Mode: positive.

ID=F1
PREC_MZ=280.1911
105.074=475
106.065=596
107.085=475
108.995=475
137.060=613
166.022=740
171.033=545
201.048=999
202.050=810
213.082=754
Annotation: Ion formula probably C16H26NO3+. Much of the strong signal is not assigned to this ion. The spectrum may be mixed. It comes off at 5.4 min. Energy setting: 15.

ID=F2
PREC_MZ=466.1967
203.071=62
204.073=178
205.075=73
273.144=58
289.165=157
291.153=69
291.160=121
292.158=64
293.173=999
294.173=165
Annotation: Candidate ion formulas, none certain: C25H28N3O6+ 0.21. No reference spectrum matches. It comes off at 5.9 min. Energy setting: 15.

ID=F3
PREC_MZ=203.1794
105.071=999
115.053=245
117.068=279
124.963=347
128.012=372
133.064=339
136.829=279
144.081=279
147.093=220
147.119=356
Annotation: Ion formula probably C15H23+. Much of the strong signal is not assigned to this ion. The spectrum may be mixed. It comes off at 6.1 min. Energy setting: 15.

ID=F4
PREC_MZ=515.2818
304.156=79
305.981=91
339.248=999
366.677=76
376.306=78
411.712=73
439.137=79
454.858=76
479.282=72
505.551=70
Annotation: Precursor loses C6H8O6 to 339.248. No confident formula. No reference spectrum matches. It comes off at 7.5 min. Energy setting: 15.

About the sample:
Mass spectrometer: Waters SYNAPT G2-S
